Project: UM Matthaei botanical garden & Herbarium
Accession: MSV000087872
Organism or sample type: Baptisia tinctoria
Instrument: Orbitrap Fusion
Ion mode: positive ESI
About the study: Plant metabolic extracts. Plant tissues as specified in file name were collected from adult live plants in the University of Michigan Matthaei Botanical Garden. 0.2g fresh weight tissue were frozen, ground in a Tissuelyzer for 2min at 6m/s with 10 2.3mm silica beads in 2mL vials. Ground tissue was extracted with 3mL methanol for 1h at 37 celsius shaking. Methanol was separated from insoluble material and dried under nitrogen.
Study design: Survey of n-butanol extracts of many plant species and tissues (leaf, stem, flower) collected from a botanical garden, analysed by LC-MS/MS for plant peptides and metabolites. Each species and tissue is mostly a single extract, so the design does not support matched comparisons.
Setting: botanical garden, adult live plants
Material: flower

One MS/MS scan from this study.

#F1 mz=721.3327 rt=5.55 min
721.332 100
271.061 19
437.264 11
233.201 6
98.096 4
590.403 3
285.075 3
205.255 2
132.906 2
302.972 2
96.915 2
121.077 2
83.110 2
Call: Low-mass fragments fit 98.096 C6H12N+. Candidate ion formulas, none certain: C39H49N2O11+ 0.27. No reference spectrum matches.
